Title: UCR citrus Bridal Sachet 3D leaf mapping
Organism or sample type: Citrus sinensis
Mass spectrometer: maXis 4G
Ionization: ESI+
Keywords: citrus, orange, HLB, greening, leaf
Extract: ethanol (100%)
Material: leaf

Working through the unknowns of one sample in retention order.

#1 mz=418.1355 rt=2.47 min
{"peak_list": [[145.049,100,"C6H9O4+"],[127.036,59],[153.054,39,"C8H9O3+"],[231.050,30,"C9H11O7+"],[105.015,17],[249.062,10],[109.026,9],[85.023,9],[97.021,9],[159.025,7]]}
Ion C17H24NO11+, likely [M+NH4]+ of C17H20O11; structure open. A better scan would help confirm this.

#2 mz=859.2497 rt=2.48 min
{"peak_list": [[303.087,100,"C16H15O6+"],[304.092,21],[551.147,15,"C18H31O19+"],[195.027,13,"C9H7O5+"],[345.094,11,"C18H17O7+"],[231.047,11],[177.055,10,"C10H9O3+"],[431.138,7],[449.153,7],[105.019,7,"C3H5O4+"]]}
Ion C37H47O23+, likely [M+H]+ of C37H46O23; structure open.

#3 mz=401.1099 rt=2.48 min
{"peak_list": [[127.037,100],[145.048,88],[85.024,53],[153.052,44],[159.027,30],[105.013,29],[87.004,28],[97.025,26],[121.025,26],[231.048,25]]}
Tentative composition C17H21O11+. A better scan would help confirm this. Some main peaks are unassigned, so the spectrum may be mixed.

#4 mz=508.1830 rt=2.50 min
{"peak_list": [[508.181,100,"precursor"],[242.117,39,"C15H16NO2+"],[258.114,33],[260.127,28,"C15H18NO3+"],[243.123,20,"C12H19O5+"],[188.071,18,"C11H10NO2+"],[261.132,14,"C12H21O6+"],[130.062,13],[464.186,11,"C23H30NO9+ loss of CO2"],[231.055,10]]}
Ion C24H30NO11+, likely [M+H]+ of C24H29NO11; structure open. A better scan would help confirm this.

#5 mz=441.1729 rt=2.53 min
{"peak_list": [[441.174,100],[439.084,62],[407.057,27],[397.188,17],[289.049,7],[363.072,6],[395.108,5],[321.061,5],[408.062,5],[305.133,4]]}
Tentative composition C19H30NaO10+. A better scan would help confirm this.

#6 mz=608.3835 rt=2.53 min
{"peak_list": [[608.388,100,"precursor"],[591.361,52,"C26H55O14+ loss of NH3"],[133.084,25,"C6H13O3+"],[89.056,23],[303.054,22,"C8H15O12+"],[219.102,17,"C13H15O3+"],[592.348,16,"C25H54NO14+ loss of CH4"],[593.364,14],[127.038,13,"C6H7O3+"],[177.108,11]]}
Tentative composition C26H58NO14+.

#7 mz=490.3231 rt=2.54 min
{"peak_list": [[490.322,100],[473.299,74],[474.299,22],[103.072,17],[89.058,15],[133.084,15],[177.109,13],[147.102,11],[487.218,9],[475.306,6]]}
Tentative composition C21H48NO11+. A better scan would help confirm this.

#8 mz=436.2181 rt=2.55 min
{"peak_list": [[135.116,100,"C10H15+"],[127.038,49,"C6H7O3+"],[145.049,42,"C6H9O4+"],[93.065,31],[249.058,28,"C9H13O8+"],[85.024,27],[105.015,27],[107.082,26],[159.027,25,"C6H7O5+"],[153.121,24]]}
Tentative composition C19H34NO10+.

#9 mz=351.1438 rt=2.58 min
{"peak_list": [[247.131,100],[351.140,74,"precursor"],[127.036,32,"C4H8NaO3+"],[334.093,31],[271.058,24],[349.284,19],[105.065,19],[265.138,17,"C13H22NaO4+ loss of C3H2O3"],[328.092,17],[257.097,16,"C10H18NaO6+ loss of C6H6O"]]}
Tentative composition C16H24NaO7+. A better scan would help confirm this.

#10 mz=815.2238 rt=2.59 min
{"peak_list": [[347.079,100,"C10H19O13+"],[348.083,21],[441.180,19,"C32H25O2+"],[145.051,14],[332.056,14],[269.118,9,"C17H17O3+"],[207.062,8],[163.057,8],[443.178,8],[245.055,8]]}
Tentative composition C35H43O22+.

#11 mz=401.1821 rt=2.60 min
{"peak_list": [[127.038,100,"C6H7O3+"],[135.115,96,"C10H15+"],[145.048,81,"C6H9O4+"],[85.024,56],[365.163,53],[261.150,51,"C16H21O3+"],[383.171,51,"C19H27O8+ loss of H2O"],[153.125,49,"C10H17O+"],[159.027,45,"C6H7O5+"],[347.155,41]]}
Ion C19H29O9+, likely [M+H]+ of C19H28O9; structure open. A better scan would help confirm this.

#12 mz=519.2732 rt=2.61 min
{"peak_list": [[519.273,100,"precursor"],[160.076,22,"C10H10NO+"],[517.230,16],[191.114,15],[313.069,14],[517.301,10],[161.079,9],[280.170,9,"C19H22NO+"],[147.099,8],[502.262,8]]}
Ion C27H39N2O8+, likely [M+H]+ of C27H38N2O8; structure open. A better scan would help confirm this.

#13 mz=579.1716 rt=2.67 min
{"peak_list": [[271.061,100,"C15H11O5+"],[433.115,30,"C21H21O10+"],[272.064,18],[579.175,10,"precursor"],[434.119,8]]}
Tentatively Isorhoifolin, CC1OC(OCC2OC(Oc3cc(O)c4c(=O)cc(-c5ccc(O)cc5)oc4c3)C(O)C(O)C2O)C(O)C(O)C1O or a related isomer (C27H30O14, [M+H]+).
Ranked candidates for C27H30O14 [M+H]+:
  0.68 Isorhoifolin, CC1OC(OCC2OC(Oc3cc(O)c4c(=O)cc(-c5ccc(O)cc5)oc4c3)C(O)C(O)C2O)C(O)C(O)C1O
  0.32 other

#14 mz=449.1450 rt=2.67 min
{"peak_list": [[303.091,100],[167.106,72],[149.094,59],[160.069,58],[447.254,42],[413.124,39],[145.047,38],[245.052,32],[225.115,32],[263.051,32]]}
Tentative composition C22H25O10+. A better scan would help confirm this. Some main peaks are unassigned, so the spectrum may be mixed.

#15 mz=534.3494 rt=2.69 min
{"peak_list": [[534.350,100,"precursor"],[517.324,45,"C23H49O12+ loss of NH3"],[147.100,17,"C7H15O3+"],[103.073,17],[133.084,15,"C6H13O3+"],[89.056,12],[518.322,11],[221.137,5,"C10H21O5+"],[519.322,5],[177.109,4]]}
[M+NH4]+ of C23H48O12; best candidate, uncertain: COCCOCCOCCOCCOCCOCCOCCOCCOCCOCCOCCO. Class: Organooxygen compounds.
Ranked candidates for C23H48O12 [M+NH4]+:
  0.50 COCCOCCOCCOCCOCCOCCOCCOCCOCCOCCOCCO
  0.50 other
